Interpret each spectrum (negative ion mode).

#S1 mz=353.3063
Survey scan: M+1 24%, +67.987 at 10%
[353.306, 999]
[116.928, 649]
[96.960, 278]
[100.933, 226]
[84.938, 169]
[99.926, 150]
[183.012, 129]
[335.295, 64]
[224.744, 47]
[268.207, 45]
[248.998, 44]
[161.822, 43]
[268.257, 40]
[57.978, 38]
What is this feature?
Tentative composition C22H41O3-. Some main peaks are unassigned, so the spectrum may be mixed. Observed at 11.8 min. CE 35.

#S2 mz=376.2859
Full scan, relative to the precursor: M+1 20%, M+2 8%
[107.037, 999] = C6H5NO-•
[376.286, 483] = C23H38NO3- precursor
[151.027, 62]
[78.959, 52]
[164.035, 39]
[332.296, 31]
Which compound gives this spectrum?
Tentatively CCCCCCCCCCCCCCCCNc1cc(C(=O)O)ccc1O or a related isomer (C23H39NO3, [M-H]-). Likely class: Benzene and substituted derivatives. (p = 0.69). Observed at 11.5 min. CE 35.
Structure candidates for C23H39NO3 [M-H]-, most likely first: CCCCCCCCCCCCCCCCNc1cc(C(=O)O)ccc1O, p=0.69; something else, p=0.31

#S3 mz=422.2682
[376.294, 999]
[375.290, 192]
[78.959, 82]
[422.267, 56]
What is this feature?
Composition C20H41NO6P-; not identified further. This scan alone may not settle the call. Some main peaks are unassigned, so the spectrum may be mixed. The spectrum may be mixed. Observed at 11.3 min. CE 35.

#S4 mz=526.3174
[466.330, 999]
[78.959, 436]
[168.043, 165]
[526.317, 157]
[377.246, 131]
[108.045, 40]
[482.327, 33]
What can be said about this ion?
Composition C31H44NO6-; not identified further. This scan alone may not settle the call. The spectrum may be mixed. Observed at 11.5 min. CE 35.

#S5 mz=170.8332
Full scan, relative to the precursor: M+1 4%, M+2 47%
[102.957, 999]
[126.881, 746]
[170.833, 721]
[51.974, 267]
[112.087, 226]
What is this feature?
Likely inorganic or metal-containing ion. (p = 0.65). Observed at 12.8 min. CE 35.

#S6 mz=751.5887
[375.289, 999] = C24H39O3-
[303.233, 880] = C20H31O2-
[304.236, 579]
[78.959, 430]
[59.014, 187] = C2H3O2-
[332.267, 182]
[331.264, 173] = C22H35O2-
[140.012, 169] = C6H4O4-•
[374.244, 157]
[375.248, 134]
[196.037, 127] = C9H8O5-•
[259.243, 107] = C19H31-
[67.913, 95]
[592.053, 87]
[171.084, 79]
[249.142, 77]
[123.061, 77]
[56.029, 73]
What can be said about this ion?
Tentative composition C48H79O6-. (p = 0.51) The spectrum may be mixed. Observed at 11.3 min. CE 35.

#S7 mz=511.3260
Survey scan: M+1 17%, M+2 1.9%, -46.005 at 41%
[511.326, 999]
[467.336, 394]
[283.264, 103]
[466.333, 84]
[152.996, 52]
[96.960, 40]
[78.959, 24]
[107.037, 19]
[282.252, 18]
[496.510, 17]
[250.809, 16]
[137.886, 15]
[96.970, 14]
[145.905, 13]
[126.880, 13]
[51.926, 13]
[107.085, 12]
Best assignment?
Composition C31H44NO5-; not identified further. What was isolated is the M+1 isotope of that ion. Observed at 11.9 min. CE 35.

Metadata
Organism or sample type: Homo sapiens
Acquired on: Thermo Fusion Tribrid Orbitrap
Study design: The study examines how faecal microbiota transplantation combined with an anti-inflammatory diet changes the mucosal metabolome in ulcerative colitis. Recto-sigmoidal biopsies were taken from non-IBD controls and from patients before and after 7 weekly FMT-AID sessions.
Material: colon biopsy
Clinical group: ulcerative colitis
Treatment: after FMT-AID
Run details: factor: Post-FMT; chromatography: Reversed phase; ACQUITY UPLC CSH C18 (100 x 1 mm, 1.7 um)
Data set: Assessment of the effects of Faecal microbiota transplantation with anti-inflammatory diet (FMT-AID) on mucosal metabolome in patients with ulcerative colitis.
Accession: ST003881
